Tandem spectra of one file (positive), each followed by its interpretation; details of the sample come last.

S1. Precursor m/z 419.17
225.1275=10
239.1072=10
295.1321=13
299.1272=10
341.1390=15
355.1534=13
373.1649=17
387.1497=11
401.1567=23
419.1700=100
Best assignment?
Likely metal adduct ion. RT = 354 s

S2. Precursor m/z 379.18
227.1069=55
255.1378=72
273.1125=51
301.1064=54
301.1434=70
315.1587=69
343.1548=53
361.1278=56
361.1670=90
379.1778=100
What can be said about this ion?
Reads as calcium adduct ion (CaC16H34NO4Cl+). RT = 356 s

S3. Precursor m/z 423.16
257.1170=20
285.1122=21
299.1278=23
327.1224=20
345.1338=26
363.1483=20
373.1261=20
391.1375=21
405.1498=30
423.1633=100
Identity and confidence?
Reads as calcium adduct ion (CaC16H33NO7S+). RT = 359 s

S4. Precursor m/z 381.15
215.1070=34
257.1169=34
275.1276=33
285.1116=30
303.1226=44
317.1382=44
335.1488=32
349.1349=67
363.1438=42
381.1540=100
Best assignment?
Reads as calcium adduct ion (CaC14H31NO6S+). RT = 361 s

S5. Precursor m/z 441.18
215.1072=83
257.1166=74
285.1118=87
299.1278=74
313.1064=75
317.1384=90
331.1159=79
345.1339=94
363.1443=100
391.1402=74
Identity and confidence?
Reads as calcium adduct ion (CaC17H36NO7Cl+). RT = 361 s

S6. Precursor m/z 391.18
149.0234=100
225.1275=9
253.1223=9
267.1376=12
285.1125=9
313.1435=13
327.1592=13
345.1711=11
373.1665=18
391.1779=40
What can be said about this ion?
No formula scored well. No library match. RT = 361 s

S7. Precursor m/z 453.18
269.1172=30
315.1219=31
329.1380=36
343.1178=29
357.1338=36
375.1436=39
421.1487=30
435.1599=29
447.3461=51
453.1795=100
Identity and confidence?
Likely metal adduct ion. RT = 364 s

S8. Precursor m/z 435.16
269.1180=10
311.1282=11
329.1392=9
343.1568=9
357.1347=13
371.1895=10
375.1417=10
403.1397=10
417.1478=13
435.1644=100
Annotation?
Likely metal adduct ion. RT = 365 s

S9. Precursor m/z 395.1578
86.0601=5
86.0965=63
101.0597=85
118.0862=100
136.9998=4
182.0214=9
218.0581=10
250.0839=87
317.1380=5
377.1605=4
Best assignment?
By mass alone: 118.0862 C5H12NO2+, 101.0597 C5H9O2+, 86.0965 C5H12N+. Possible markers: 86.0965 (leucine or isoleucine immonium). No formula scored well. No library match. RT = 367 s

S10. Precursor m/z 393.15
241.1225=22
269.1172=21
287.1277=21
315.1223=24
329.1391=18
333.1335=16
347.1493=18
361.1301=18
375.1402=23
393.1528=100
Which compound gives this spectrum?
Reads as calcium adduct ion (CaC15H31NO6S+). RT = 368 s

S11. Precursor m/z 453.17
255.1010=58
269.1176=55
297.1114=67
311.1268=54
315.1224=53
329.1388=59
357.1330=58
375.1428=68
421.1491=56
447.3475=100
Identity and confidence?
Likely metal adduct ion. RT = 370 s

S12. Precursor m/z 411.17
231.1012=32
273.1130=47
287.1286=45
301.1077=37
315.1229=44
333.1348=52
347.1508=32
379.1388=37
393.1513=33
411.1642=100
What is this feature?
Reads as calcium adduct ion (CaC16H34NO6Cl+). RT = 374 s

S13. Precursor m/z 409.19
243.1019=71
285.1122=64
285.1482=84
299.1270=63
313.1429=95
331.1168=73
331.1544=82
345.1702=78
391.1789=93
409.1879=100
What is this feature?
Reads as calcium adduct ion (CaC17H36NO5Cl+). RT = 382 s

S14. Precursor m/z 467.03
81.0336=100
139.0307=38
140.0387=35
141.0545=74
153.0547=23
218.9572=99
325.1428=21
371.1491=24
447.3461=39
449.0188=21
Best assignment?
By mass alone: 153.0547 C8H9O3+, 141.0545 C7H9O3+, 81.0336 C5H5O+. No formula scored well. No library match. RT = 387 s

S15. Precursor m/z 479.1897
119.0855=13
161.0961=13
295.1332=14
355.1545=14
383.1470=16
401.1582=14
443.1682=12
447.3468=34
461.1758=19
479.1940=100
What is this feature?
By mass alone: 119.0855 C9H11+. No formula scored well. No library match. RT = 389 s

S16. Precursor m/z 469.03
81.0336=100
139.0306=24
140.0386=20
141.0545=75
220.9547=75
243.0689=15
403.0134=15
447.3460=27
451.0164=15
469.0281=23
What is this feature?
By mass alone: 141.0545 C7H9O3+, 81.0336 C5H5O+. No formula scored well. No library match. RT = 390 s

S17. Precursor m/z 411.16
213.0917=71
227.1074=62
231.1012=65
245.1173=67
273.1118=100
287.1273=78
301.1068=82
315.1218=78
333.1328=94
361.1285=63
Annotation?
Reads as calcium adduct ion (CaC15H33NO7S+). RT = 390 s

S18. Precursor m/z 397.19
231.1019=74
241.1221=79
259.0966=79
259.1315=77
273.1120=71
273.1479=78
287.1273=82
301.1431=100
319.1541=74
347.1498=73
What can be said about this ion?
Reads as calcium adduct ion (CaC16H36NO5Cl+). RT = 392 s

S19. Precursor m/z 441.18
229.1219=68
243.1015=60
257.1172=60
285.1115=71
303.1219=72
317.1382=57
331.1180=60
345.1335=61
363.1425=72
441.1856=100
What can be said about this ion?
Reads as calcium adduct ion (CaC17H36NO7Cl+). RT = 393 s

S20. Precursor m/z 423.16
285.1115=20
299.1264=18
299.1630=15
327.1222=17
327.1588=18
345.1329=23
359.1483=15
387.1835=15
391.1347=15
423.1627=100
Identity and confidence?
Reads as calcium adduct ion (CaC16H33NO7S+). RT = 393 s

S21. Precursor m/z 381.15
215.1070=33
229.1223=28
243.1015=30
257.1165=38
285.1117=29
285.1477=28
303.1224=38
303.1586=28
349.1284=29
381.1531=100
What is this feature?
Reads as calcium adduct ion (CaC14H31NO6S+). RT = 394 s

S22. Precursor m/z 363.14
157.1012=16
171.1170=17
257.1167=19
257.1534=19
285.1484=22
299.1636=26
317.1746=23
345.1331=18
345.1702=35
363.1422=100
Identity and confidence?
Reads as calcium adduct ion (CaC17H27N2O2S+). RT = 400 s

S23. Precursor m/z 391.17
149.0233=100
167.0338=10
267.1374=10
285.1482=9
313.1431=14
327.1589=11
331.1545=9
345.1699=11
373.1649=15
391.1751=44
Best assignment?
No formula scored well. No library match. RT = 401 s

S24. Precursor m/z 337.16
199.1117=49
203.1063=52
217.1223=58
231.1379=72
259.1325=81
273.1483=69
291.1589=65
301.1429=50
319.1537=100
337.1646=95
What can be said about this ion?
Reads as calcium adduct ion (CaC13H31NO4S+). RT = 405 s

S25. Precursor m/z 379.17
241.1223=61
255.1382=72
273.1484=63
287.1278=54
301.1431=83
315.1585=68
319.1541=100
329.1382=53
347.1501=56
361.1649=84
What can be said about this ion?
Reads as calcium adduct ion (CaC15H33NO5S+). RT = 408 s

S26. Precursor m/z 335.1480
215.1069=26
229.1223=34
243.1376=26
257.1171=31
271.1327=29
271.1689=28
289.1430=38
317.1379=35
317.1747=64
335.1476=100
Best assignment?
No formula scored well. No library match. RT = 413 s

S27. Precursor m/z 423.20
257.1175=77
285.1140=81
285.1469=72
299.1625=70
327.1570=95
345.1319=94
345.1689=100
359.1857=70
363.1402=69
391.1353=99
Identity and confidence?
Reads as calcium adduct ion (CaC16H35N2O8+). RT = 424 s

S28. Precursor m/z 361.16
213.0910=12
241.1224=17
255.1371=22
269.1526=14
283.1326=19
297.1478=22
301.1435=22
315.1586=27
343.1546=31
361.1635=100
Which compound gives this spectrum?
Reads as calcium adduct ion (CaC15H31NO4S+). RT = 426 s

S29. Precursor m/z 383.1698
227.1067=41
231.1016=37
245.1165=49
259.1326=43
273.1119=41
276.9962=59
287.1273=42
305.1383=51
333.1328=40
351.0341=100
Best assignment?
No formula scored well. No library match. RT = 427 s

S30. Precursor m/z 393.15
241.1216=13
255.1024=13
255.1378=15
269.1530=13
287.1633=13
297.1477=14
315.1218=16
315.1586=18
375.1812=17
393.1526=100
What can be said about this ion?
Reads as calcium adduct ion (CaC15H31NO6S+). RT = 427 s

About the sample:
Source given for the study: environmental samples
Mass spectrometer: Q Exactive
Preparation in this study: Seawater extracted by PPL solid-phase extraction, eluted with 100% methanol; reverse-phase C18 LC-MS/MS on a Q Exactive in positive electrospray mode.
Latitude and longitude as deposited: 34.85 N, 121.42 W
Extract: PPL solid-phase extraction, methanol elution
Material: seawater dissolved organic matter
Method: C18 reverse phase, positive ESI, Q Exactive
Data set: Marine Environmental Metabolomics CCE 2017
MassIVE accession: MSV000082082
